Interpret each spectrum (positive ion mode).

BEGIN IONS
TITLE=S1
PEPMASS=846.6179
89.0644 29
133.0868 95 C6H13O3+
134.0958 39
159.1034 31
205.1561 33
281.2497 41 C18H33O2+
283.2620 999 C18H35O2+
284.2643 138
371.2207 31
415.3423 32
506.7264 29
657.0005 32
846.6117 54 precursor
END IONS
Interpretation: Likely CCCCCCCCCCCCCCCC(=O)OCCOCCOCCOCCOCCOCCOCCOCCOCCOCCOCCOCCOCCO or a close isomer (C42H84O15, [M+NH4]+). RT = 8.4 min.
Structure candidates for C42H84O15 [M+NH4]+, most likely first: CCCCCCCCCCCCCCCC(=O)OCCOCCOCCOCCOCCOCCOCCOCCOCCOCCOCCOCCOCCO 0.72; not listed 0.28

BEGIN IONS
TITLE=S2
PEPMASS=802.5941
133.0879 35
134.0870 27
171.9763 25
177.1142 78
196.0029 27
219.1194 25
281.2486 35
283.2657 999 C18H35O2+
284.2665 287
284.9809 35
285.2707 72
327.2912 41 C20H39O3+
359.9905 28
371.3204 51
415.3408 29
513.6584 30
785.5732 46
802.5872 52 precursor
END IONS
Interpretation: [M+NH4]+ of C40H80O14; a weak lead is CCCCCCCCCCCCCCCC(=O)OCCOCCOCCOCCOCCOCCOCCOCCOCCOCCOCCOCCO or something close to it. Likely class: Fatty Acyls. RT = 8.4 min.
Structure candidates for C40H80O14 [M+NH4]+, most likely first: CCCCCCCCCCCCCCCC(=O)OCCOCCOCCOCCOCCOCCOCCOCCOCCOCCOCCOCCO 0.69; not listed 0.31

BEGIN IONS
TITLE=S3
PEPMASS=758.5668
133.0841 53 C6H13O3+
177.1150 45
283.2630 999 C18H35O2+
284.2670 155
285.2693 41
327.2920 20
END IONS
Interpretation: Likely CCCCCCCCCCCCCCCC(=O)OCCOCCOCCOCCOCCOCCOCCOCCOCCOCCOCCO or a close isomer (C38H76O13, [M+NH4]+). Likely class: Fatty Acyls. RT = 8.5 min.
Structure candidates for C38H76O13 [M+NH4]+, most likely first: CCCCCCCCCCCCCCCC(=O)OCCOCCOCCOCCOCCOCCOCCOCCOCCOCCOCCO 0.72; not listed 0.28

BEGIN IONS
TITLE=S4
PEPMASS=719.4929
187.0736 23
283.2600 29 C18H35O2+
719.4912 999 precursor
END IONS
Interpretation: Ion C36H72NaO12+, likely [M+Na]+ of C36H72O12; structure open. A better scan would help confirm this. RT = 8.5 min.
Structure candidates for C36H72O12 [M+Na]+, most likely first: CCCCCCCCCCCCCCCC(=O)OCCOCCOCCOCCOCCOCCOCCOCCOCCOCCO 0.38; not listed 0.62

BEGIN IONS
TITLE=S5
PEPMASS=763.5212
283.2598 8 C18H35O2+
284.2675 16
763.5178 999 precursor
END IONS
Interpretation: Likely CCCCCCCCCCCCCCCC(=O)OCCOCCOCCOCCOCCOCCOCCOCCOCCOCCOCCO or a close isomer (C38H76O13, [M+Na]+). RT = 8.5 min.
Structure candidates for C38H76O13 [M+Na]+, most likely first: CCCCCCCCCCCCCCCC(=O)OCCOCCOCCOCCOCCOCCOCCOCCOCCOCCOCCO 0.73; not listed 0.27

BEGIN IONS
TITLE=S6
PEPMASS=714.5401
133.0870 64 C6H13O3+
177.1086 25
283.2631 999 C18H35O2+
284.2651 177
END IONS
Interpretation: Likely CCCCCCCCCCCCCCCC(=O)OCCOCCOCCOCCOCCOCCOCCOCCOCCOCCO or a close isomer (C36H72O12, [M+NH4]+). Likely class: Fatty Acyls. RT = 8.5 min.
Structure candidates for C36H72O12 [M+NH4]+, most likely first: CCCCCCCCCCCCCCCC(=O)OCCOCCOCCOCCOCCOCCOCCOCCOCCOCCO 0.74; not listed 0.26

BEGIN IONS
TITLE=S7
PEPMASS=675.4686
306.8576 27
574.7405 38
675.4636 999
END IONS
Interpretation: Composition C34H68NaO11+; not identified further. This ion alone may not settle the call. RT = 8.5 min

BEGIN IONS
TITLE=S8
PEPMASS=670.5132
89.0603 25
133.0857 35
177.1126 61 C8H17O4+
283.2618 999 C18H35O2+
284.2674 248
285.2697 23
END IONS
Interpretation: Likely CCCCCCCCCCCCCCCC(=O)OCCOCCOCCOCCOCCOCCOCCOCCOCCO or a close isomer (C34H68O11, [M+NH4]+). Likely class: Fatty Acyls. RT = 8.6 min.
Structure candidates for C34H68O11 [M+NH4]+, most likely first: CCCCCCCCCCCCCCCC(=O)OCCOCCOCCOCCOCCOCCOCCOCCOCCO 0.71; not listed 0.29

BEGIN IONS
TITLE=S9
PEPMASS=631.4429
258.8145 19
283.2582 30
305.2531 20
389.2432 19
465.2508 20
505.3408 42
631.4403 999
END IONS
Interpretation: Ion formula probably C32H64NaO10+. This ion alone may not settle the call. RT = 8.6 min

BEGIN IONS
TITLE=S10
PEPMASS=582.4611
133.0843 61 C6H13O3+
242.9343 24
283.2611 999 C18H35O2+
284.2703 135
558.0147 26
END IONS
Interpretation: Likely CCCCCCCCCCCCCCCC(=O)OCCOCCOCCOCCOCCOCCOCCO or a close isomer (C30H60O9, [M+NH4]+). Likely class: Fatty Acyls. RT = 8.6 min.
Structure candidates for C30H60O9 [M+NH4]+, most likely first: CCCCCCCCCCCCCCCC(=O)OCCOCCOCCOCCOCCOCCOCCO 0.74; not listed 0.26

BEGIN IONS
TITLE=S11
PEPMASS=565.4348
133.0914 33
246.9321 26
280.1620 32
282.2820 128
283.2631 999 C18H35O2+
284.2643 336
310.3123 51
311.3195 48
327.3490 80
END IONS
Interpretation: Likely CCCCCCCCCCCCCCCC(=O)OCCOCCOCCOCCOCCOCCOCCO or a close isomer (C30H60O9, [M+H]+). Likely class: Fatty Acyls. RT = 8.6 min.
Structure candidates for C30H60O9 [M+H]+, most likely first: CCCCCCCCCCCCCCCC(=O)OCCOCCOCCOCCOCCOCCOCCO 0.74; not listed 0.26

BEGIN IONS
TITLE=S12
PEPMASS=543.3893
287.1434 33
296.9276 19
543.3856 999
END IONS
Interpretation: Composition C28H56NaO8+; not identified further. This ion alone may not settle the call. RT = 8.6 min

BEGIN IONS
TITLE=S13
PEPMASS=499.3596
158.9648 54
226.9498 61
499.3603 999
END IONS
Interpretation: Composition C26H52NaO7+; not identified further. This ion alone may not settle the call. RT = 8.7 min

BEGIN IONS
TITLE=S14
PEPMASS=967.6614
311.2935 80 C20H39O2+
965.4133 42
967.6566 999 precursor
END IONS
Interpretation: Ion C48H96NaO17+, likely [M+Na]+ of C48H96O17; structure open. This ion alone may not settle the call. RT = 9.0 min

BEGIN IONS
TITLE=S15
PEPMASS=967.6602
177.1080 14
311.2962 55 C20H39O2+
312.3034 31
313.3004 12
475.1284 12
524.0248 12
963.7007 13
967.6547 999 precursor
END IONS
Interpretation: Ion C48H96NaO17+, likely [M+Na]+ of C48H96O17; structure open. This ion alone may not settle the call. RT = 9.1 min

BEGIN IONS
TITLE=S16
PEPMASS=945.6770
131.0773 59
133.0838 108
177.1117 113 C8H17O4+
221.1457 54
311.2937 999 C20H39O2+
312.2943 105
355.3234 80 C22H43O3+
443.3735 57 C26H51O5+
END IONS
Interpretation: Ion formula probably C48H97O17+. RT = 9.1 min

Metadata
MS platform: maXis
Treatment: Chenodeoxycholic acid
Time: 1 h
Setting: bioreactor
Project: Bile Acid Bioreactor Samples
Accession: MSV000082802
